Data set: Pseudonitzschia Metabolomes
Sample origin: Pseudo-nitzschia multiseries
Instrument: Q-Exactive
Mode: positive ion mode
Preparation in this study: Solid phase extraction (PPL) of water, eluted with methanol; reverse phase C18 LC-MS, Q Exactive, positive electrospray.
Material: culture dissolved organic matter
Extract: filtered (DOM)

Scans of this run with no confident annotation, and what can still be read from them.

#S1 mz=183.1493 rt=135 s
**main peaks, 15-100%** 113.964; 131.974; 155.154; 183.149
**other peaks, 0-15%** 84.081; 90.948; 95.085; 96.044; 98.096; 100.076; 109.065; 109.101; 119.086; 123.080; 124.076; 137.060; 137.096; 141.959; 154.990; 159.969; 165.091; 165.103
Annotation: Neutral losses: CO to 155.154. Low-mass fragments fit 155.154 C9H19N2+, 123.080 C8H11O+, 84.081 C5H10N+.

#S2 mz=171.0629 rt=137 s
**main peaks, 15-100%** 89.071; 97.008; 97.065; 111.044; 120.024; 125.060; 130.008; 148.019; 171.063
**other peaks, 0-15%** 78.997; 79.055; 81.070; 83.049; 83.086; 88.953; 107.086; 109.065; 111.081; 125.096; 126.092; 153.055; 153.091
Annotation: Likely formula C6H12O4 ([M+Na]+, ion C6H12NaO4+).

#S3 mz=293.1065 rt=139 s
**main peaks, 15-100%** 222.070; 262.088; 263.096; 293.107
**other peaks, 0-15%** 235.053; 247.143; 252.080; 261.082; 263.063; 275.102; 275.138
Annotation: Formula candidates: C13H17N4O2S+ (73% of fragment height). Top candidate: [M+H]+ of C13H16N4O2S. If C13H17N4O2S+: peaks explained: 263.096 C12H15N4OS+, 235.053 C11H11N2O2S+, 222.070 C10H12N3OS+. Neutral losses: CH2O to 263.096.

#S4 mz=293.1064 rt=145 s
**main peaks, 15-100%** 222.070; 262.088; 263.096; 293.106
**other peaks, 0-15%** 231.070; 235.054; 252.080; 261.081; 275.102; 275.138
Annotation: Formula candidates: C13H17N4O2S+ (92% of fragment height). Top candidate: [M+H]+ of C13H16N4O2S. If C13H17N4O2S+: peaks explained: 263.096 C12H15N4OS+, 261.081 C12H13N4OS+, 252.080 C11H14N3O2S+, 222.070 C10H12N3OS+. Neutral losses: CH2O to 263.096.

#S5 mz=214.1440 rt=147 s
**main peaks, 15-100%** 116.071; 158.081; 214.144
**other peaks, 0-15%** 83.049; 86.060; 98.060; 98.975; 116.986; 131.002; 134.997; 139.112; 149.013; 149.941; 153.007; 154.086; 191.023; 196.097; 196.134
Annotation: Likely formula C11H19NO3 ([M+H]+, ion C11H20NO3+). Confidence 0.86.
Peaks:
83.049 = C5H7O+
86.060 = C4H8NO+
98.060 = C5H8NO+
116.071 = C5H10NO2+ (loss of C6H10O)
139.112 = C9H15O+ (loss of C2H5NO2)
154.086 = C8H12NO2+ (loss of C3H8O)
158.081 = C7H12NO3+ (loss of C4H8)
196.134 = C11H18NO2+ (loss of H2O)
214.144 = C11H20NO3+ (precursor)
Structure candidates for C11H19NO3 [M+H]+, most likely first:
2-(2,2,6,6-tetramethyl-4-oxopiperidin-1-yl)acetic acid, CC1(C)CC(=O)CC(C)(C)N1CC(=O)O, p=0.31
other, p=0.69

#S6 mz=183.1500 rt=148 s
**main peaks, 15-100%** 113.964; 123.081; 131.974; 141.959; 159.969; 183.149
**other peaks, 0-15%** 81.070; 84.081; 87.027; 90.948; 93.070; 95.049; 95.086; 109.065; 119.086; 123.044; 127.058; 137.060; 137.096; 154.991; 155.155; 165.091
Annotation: Neutral losses: CO to 155.155. Low-mass fragments fit 155.155 C9H19N2+, 137.096 C9H13O+, 123.081 C8H11O+, 95.086 C7H11+.

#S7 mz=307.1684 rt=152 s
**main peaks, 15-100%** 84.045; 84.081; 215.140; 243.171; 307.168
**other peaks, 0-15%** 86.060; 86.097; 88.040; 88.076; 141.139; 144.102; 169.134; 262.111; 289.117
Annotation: Formula candidates: C13H27N2O4S+ (96% of fragment height). Top candidate: [M+H]+ of C13H26N2O4S. If C13H27N2O4S+: fragments: 262.111 C11H20NO4S+, 243.171 C12H23N2O3+, 215.140 C10H19N2O3+, 169.134 C9H17N2O+, 88.040 C3H6NO2+, 86.060 C4H8NO+, 84.081 C5H10N+, 84.045 C4H6NO+.

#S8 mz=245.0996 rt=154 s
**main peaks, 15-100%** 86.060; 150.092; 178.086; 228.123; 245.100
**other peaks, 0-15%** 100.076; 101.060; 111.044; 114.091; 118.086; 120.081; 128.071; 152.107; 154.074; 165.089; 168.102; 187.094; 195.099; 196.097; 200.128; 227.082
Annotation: Composition C9H18NaO6+; not identified further. This ion alone may not settle the call. Much of the strong signal is not assigned to this ion.

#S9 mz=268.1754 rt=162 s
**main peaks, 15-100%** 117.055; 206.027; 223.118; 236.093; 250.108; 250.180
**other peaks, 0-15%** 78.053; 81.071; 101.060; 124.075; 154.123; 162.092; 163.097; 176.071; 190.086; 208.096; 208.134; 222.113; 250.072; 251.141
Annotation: Likely formula C11H22O6 ([M+NH4]+, ion C11H26NO6+). A better scan would help confirm this. Confidence 0.89.
Peaks:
81.071 = C6H9+
101.060 = C5H9O2+
117.055 = C5H9O3+
154.123 = C9H16NO+
163.097 = C7H15O4+
223.118 = C9H19O6+ (loss of C2H7N)

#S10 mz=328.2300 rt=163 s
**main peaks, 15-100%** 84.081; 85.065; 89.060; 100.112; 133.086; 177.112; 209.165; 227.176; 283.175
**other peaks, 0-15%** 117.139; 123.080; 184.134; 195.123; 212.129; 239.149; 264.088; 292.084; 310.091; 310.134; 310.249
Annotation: Low-mass fragments fit 100.112 C6H14N+, 89.060 C4H9O2+, 85.065 C5H9O+, 84.081 C5H10N+. Commonly read as 89.060 (polyethylene glycol unit), 84.081 (lysine or pipecolate immonium), though other structures fit.

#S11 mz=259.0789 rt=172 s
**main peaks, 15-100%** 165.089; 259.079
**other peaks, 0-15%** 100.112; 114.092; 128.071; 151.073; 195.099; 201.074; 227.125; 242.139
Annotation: Likely formula C9H16O7 ([M+Na]+, ion C9H16NaO7+). This ion alone may not settle the call. Confidence 0.81.
Peaks:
151.073 = C7H12NaO2+
201.074 = C7H14NaO5+ (loss of C2H2O2)
259.079 = C9H16NaO7+ (precursor)

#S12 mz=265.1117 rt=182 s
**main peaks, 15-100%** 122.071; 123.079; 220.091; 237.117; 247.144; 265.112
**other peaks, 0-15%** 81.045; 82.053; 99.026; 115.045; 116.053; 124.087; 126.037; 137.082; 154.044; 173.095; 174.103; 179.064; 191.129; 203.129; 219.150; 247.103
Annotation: Best ion formula, uncertain: C12H17N4OS+. Confidence 0.60.
Peaks:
81.045 = C4H5N2+
116.053 = C5H10NS+
122.071 = C6H8N3+
123.079 = C6H9N3+•
137.082 = C6H9N4+
174.103 = C10H12N3+ (loss of C2H5NOS)
179.064 = C9H11N2S+ (loss of C3H6N2O)
191.129 = C10H15N4+ (loss of C2H2OS)
220.091 = C11H14N3S+ (loss of CH3NO)
237.117 = C11H17N4S+ (loss of CO)
265.112 = C12H17N4OS+ (precursor)

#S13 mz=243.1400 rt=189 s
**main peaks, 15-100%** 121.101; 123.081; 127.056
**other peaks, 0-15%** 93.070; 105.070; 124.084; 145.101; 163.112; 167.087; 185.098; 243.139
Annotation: Low-mass fragments fit 163.112 C11H15O+, 145.101 C11H13+, 123.081 C8H11O+, 121.101 C9H13+.

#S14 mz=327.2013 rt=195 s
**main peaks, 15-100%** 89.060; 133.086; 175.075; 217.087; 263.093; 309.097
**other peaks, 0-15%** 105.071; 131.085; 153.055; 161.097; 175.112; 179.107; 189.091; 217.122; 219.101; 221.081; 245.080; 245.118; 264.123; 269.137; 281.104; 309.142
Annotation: [M+H]+ of C14H30O8; best candidate, uncertain: heptaethylene glycol, OCCOCCOCCOCCOCCOCCOCCO. Confidence 0.61.
Peaks:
89.060 = C4H9O2+
105.071 = C8H9+
131.085 = C10H11+
133.086 = C6H13O3+
153.055 = C8H9O3+
161.097 = C11H13O+
175.075 = C11H11O2+
175.112 = C12H15O+
179.107 = C11H15O2+
Structure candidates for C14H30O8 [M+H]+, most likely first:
heptaethylene glycol, OCCOCCOCCOCCOCCOCCOCCO, p=0.61
CCOC(O)COCCOCCOCCOCCOCCO, p=0.05
other, p=0.34

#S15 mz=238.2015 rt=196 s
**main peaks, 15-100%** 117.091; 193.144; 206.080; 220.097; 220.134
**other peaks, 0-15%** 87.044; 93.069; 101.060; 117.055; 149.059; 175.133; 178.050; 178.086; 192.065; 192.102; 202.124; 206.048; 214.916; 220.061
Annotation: Likely formula C11H24O4 ([M+NH4]+, ion C11H28NO4+). Confidence 0.83.
Peaks:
87.044 = C4H7O2+
93.069 = C7H9+
101.060 = C5H9O2+
117.055 = C5H9O3+
117.091 = C6H13O2+
175.133 = C9H19O3+ (loss of C2H9NO)
193.144 = C9H21O4+ (loss of C2H7N)

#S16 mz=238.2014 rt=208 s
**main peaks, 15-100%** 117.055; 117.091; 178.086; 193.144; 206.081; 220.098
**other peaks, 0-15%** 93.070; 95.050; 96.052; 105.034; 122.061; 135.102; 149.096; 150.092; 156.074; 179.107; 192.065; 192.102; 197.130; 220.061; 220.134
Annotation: Best ion formula, uncertain: C11H28NO4+. Confidence 0.64.
Peaks:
93.070 = C7H9+
95.050 = C6H7O+
117.055 = C5H9O3+
117.091 = C6H13O2+
135.102 = C6H15O3+
193.144 = C9H21O4+ (loss of C2H7N)

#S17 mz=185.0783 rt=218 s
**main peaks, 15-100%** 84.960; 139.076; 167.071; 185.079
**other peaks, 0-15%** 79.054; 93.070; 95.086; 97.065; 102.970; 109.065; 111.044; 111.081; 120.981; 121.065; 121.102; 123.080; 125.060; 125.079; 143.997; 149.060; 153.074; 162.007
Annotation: Best ion formula, uncertain: C7H14NaO4+. This ion alone may not settle the call.

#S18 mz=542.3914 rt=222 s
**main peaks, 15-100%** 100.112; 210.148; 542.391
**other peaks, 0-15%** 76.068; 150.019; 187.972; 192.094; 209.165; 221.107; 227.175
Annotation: Composition C27H52N5O6+; not identified further. A better scan would help confirm this. Confidence 0.96.
Peaks:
100.112 = C6H14N+
150.019 = C7H4NO3+
192.094 = C15H12+•
209.165 = C12H21N2O+
210.148 = C12H20NO2+
221.107 = C15H13N2+
227.175 = C12H23N2O2+
542.391 = C27H52N5O6+ (precursor)

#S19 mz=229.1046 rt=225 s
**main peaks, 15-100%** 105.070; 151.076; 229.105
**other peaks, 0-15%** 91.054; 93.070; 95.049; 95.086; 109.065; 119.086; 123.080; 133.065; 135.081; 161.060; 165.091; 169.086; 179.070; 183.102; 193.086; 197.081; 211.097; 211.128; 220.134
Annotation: Likely formula C9H18O5 ([M+Na]+, ion C9H18NaO5+). Confidence 0.77.
Peaks:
91.054 = C7H7+
93.070 = C7H9+
95.049 = C6H7O+
95.086 = C7H11+
105.070 = C8H9+
109.065 = C7H9O+
119.086 = C9H11+
123.080 = C8H11O+
133.065 = C9H9O+ (loss of H9NaO4)
135.081 = C9H11O+ (loss of H7NaO4)
151.076 = C9H11O2+ (loss of H7NaO3)
169.086 = C9H13O3+ (loss of H5NaO2)
229.105 = C9H18NaO5+ (precursor)

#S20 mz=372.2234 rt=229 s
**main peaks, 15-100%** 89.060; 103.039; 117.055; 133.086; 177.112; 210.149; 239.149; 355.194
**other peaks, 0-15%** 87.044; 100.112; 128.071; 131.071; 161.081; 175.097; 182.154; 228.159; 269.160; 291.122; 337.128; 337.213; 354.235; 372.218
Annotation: Best ion formula, uncertain: C15H34NO9+. Confidence 0.59.
Peaks:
87.044 = C4H7O2+
89.060 = C4H9O2+
103.039 = C4H7O3+
117.055 = C5H9O3+
131.071 = C6H11O3+
133.086 = C6H13O3+
175.097 = C8H15O4+
177.112 = C8H17O4+
182.154 = C11H20NO+
210.149 = C12H20NO2+
228.159 = C12H22NO3+
239.149 = C10H23O6+

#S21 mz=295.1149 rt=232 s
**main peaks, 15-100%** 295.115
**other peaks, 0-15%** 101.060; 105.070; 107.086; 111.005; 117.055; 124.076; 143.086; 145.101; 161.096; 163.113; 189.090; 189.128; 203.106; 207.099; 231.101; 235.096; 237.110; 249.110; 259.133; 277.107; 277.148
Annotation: Likely formula C13H20O6 ([M+Na]+, ion C13H20NaO6+). Confidence 0.87.
Peaks:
101.060 = C5H9O2+
105.070 = C8H9+
107.086 = C8H11+
111.005 = C3H4NaO3+
117.055 = C5H9O3+
143.086 = C11H11+
145.101 = C11H13+
161.096 = C11H13O+
163.113 = C11H15O+
189.090 = C12H13O2+
203.106 = C13H15O2+ (loss of H5NaO4)
207.099 = C10H16NaO3+ (loss of C3H4O3)
235.096 = C13H15O4+ (loss of H5NaO2)
237.110 = C11H18NaO4+ (loss of C2H2O2)
249.110 = C12H18NaO4+ (loss of CH2O2)
295.115 = C13H20NaO6+ (precursor)

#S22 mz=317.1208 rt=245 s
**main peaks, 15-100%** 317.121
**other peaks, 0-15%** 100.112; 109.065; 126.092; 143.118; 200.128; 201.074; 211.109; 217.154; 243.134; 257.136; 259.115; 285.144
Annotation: Best ion formula, uncertain: C12H22NaO8+. A better scan would help confirm this.
